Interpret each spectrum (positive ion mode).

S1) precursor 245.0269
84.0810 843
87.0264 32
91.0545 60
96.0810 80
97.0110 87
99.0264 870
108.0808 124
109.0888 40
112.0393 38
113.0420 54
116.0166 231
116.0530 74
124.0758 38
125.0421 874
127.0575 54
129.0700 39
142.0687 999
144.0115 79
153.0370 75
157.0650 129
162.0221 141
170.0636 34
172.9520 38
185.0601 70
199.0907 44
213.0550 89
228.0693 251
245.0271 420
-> Small ions: 91.0545 C7H7+. Eluted at 4.3 min.

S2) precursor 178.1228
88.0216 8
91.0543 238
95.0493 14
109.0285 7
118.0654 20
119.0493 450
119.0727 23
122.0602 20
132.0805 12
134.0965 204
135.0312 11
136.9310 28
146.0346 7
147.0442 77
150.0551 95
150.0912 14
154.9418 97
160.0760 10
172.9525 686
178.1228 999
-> Composition C11H16NO+; not identified further. Eluted at 4.1 min.

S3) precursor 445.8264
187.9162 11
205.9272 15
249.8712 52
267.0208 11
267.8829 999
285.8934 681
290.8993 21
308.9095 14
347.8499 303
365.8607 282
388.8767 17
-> Likely inorganic or metal-containing ion. Estimated probability 0.80. Eluted at 4.2 min.

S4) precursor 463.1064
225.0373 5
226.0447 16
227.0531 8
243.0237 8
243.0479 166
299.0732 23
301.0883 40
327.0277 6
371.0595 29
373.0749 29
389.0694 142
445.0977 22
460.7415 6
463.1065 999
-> Ion formula probably C16H24NaO14+. Estimated probability 0.81. Eluted at 3.9 min.
Fragment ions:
227.0531: C8H12NaO6+
243.0479: C8H12NaO7+
299.0732: C11H16NaO8+
301.0883: C11H18NaO8+
371.0595: C13H16NaO11+ loss of C3H8O3
373.0749: C13H18NaO11+ loss of C3H6O3
389.0694: C13H18NaO12+ loss of C3H6O2
445.0977: C16H22NaO13+ loss of H2O
463.1065: precursor

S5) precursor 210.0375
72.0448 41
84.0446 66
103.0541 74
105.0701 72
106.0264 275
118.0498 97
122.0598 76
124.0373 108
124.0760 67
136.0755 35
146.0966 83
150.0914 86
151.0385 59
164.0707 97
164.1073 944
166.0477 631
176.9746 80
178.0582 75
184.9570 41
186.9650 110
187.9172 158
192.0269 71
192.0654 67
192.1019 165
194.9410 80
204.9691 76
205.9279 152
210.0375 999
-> Ion C7H9NNaO5+, likely [M+Na]+ of C7H9NO5; structure open. Eluted at 4.3 min.

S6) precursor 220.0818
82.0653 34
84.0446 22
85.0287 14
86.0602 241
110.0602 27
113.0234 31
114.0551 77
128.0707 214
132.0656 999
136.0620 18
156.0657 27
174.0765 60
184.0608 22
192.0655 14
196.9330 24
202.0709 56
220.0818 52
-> [M+H]+ of C8H13NO6, probably 2-(1-carboxyethylamino)pentanedioic acid, CC(NC(CCC(=O)O)C(=O)O)C(=O)O. Estimated probability 0.76. Eluted at 4.0 min.
Fragment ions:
86.0602: C4H8NO+
114.0551: C5H8NO2+
128.0707: C6H10NO2+ loss of C2H4O4
132.0656: C5H10NO3+ loss of C3H4O3
174.0765: C7H12NO4+ loss of CH2O2
202.0709: C8H12NO5+ loss of H2O
220.0818: precursor
Candidates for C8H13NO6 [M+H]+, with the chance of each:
76% 2-(1-carboxyethylamino)pentanedioic acid, CC(NC(CCC(=O)O)C(=O)O)C(=O)O
4% 2-(1-carboxypropan-2-ylamino)butanedioic acid, CC(CC(=O)O)NC(CC(=O)O)C(=O)O
20% none of these

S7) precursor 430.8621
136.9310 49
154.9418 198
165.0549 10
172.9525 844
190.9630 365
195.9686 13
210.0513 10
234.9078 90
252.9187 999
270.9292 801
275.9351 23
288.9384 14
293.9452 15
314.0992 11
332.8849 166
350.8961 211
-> Likely inorganic or metal-containing ion. Estimated probability 0.80. Eluted at 4.2 min.

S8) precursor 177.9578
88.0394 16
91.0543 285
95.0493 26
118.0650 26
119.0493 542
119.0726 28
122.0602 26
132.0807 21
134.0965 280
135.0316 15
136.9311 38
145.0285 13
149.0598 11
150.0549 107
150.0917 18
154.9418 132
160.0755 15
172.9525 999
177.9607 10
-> Not annotated. Eluted at 4.1 min.

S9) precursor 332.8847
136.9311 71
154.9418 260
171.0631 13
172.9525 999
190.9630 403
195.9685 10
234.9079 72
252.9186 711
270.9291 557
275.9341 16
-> Likely inorganic or metal-containing ion. Estimated probability 0.80. Eluted at 4.0 min.

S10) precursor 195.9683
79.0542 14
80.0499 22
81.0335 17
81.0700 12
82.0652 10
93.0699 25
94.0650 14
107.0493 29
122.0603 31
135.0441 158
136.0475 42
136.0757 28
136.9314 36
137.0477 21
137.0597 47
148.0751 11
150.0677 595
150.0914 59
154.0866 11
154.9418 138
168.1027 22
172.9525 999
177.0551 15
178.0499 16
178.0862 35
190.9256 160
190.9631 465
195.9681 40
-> Likely inorganic or metal-containing ion. This scan alone may not settle the call. Estimated probability 0.78. Eluted at 4.2 min.

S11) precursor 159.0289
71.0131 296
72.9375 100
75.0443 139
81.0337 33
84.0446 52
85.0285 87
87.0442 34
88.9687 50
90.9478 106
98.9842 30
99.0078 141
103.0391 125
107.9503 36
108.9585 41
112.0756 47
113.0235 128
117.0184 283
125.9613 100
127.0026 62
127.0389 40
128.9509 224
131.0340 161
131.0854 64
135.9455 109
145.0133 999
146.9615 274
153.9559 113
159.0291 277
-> Ion formula probably C6H7O5+. Estimated probability 0.63. Eluted at 4.1 min.
Fragment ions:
71.0131: C3H3O2+ loss of C3H4O3
75.0443: C3H7O2+ loss of C3O3
85.0285: C4H5O2+ loss of C2H2O3
99.0078: C4H3O3+ loss of C2H4O2
103.0391: C4H7O3+ loss of C2O2
113.0235: C5H5O3+ loss of CH2O2
117.0184: C4H5O4+ loss of C2H2O
127.0026: C5H3O4+ loss of CH4O
131.0340: C5H7O4+ loss of CO
145.0133: C5H5O5+ loss of CH2
159.0291: precursor
Candidates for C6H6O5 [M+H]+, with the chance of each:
9% COC(=O)C1CC(=O)OC1=O (in silico)
4% methyl 3,5-dioxooxolane-2-carboxylate, COC(=O)C1OC(=O)CC1=O
87% none of these

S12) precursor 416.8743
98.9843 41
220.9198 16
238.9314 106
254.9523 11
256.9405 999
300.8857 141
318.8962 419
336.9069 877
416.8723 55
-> Likely inorganic or metal-containing ion. Estimated probability 0.80. Eluted at 4.1 min.

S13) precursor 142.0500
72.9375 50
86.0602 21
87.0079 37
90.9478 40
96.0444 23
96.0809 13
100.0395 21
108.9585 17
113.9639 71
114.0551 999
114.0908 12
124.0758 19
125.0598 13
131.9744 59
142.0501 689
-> Ion formula probably C6H8NO3+. Estimated probability 0.66. Eluted at 4.3 min.
Fragment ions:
114.0551: C5H8NO2+ loss of CO
142.0501: precursor

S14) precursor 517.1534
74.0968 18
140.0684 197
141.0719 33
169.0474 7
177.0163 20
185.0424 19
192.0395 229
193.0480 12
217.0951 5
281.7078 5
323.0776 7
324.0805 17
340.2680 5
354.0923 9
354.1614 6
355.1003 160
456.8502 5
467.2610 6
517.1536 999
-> Tentatively COc1cc(OC2OC(CO)C(O)C(O)C2O)cc(OC)c1OC1OC(CO)C(O)C(O)C1O or a related isomer (C20H30O14, [M+Na]+). Estimated probability 0.64. Eluted at 3.9 min.
Fragment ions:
177.0163: C7H6NaO4+
185.0424: C6H10NaO5+
192.0395: C8H9NaO4+•
193.0480: C8H10NaO4+
355.1003: C14H20NaO9+
517.1536: precursor
Candidates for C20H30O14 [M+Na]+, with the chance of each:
64% COc1cc(OC2OC(CO)C(O)C(O)C2O)cc(OC)c1OC1OC(CO)C(O)C(O)C1O
36% none of these

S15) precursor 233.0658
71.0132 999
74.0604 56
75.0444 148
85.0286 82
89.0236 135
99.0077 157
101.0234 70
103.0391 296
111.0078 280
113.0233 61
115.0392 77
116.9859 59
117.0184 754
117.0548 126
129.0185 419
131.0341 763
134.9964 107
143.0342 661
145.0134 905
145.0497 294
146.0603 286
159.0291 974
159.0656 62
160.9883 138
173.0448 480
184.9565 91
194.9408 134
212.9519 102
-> Ion C9H13O7+, likely [M+H]+ of C9H12O7; structure open. Estimated probability 0.81. Eluted at 4.3 min.
Fragment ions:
71.0132: C3H3O2+
75.0444: C3H7O2+
85.0286: C4H5O2+
89.0236: C3H5O3+
99.0077: C4H3O3+
101.0234: C4H5O3+
103.0391: C4H7O3+
111.0078: C5H3O3+
113.0233: C5H5O3+
115.0392: C5H7O3+
117.0184: C4H5O4+
117.0548: C5H9O3+
129.0185: C5H5O4+
131.0341: C5H7O4+
143.0342: C6H7O4+ loss of C3H6O3
145.0134: C5H5O5+ loss of C4H8O2
145.0497: C6H9O4+ loss of C3H4O3
159.0291: C6H7O5+ loss of C3H6O2
159.0656: C7H11O4+ loss of C2H2O3
173.0448: C7H9O5+ loss of C2H4O2

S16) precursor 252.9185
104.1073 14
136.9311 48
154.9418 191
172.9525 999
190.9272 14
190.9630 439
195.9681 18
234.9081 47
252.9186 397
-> Likely inorganic or metal-containing ion. Estimated probability 0.80. Eluted at 4.0 min.

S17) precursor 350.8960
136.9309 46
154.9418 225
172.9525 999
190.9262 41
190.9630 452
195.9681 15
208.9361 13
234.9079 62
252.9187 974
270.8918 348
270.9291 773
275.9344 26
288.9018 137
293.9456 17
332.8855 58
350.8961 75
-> Likely inorganic or metal-containing ion. Estimated probability 0.80. Eluted at 4.1 min.

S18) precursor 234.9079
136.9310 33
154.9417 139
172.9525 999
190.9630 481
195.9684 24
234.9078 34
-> Likely inorganic or metal-containing ion. Estimated probability 0.80. Eluted at 4.1 min.

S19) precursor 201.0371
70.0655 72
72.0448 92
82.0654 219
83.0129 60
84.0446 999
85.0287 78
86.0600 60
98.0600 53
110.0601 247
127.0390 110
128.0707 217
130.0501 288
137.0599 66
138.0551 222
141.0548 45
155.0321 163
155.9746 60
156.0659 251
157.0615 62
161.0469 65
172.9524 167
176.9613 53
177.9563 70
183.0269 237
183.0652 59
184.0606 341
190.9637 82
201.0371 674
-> Ion C6H10NaO6+, likely [M+Na]+ of C6H10O6; structure open. Much of the strong signal is not assigned to this ion. Eluted at 4.3 min.

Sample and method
Source given for the study: Solanum lycopersicum
Acquired on: Q Exactive
Sample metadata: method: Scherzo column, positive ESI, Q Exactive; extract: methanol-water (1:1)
Dataset: Tomato Endophyte Positive Mode
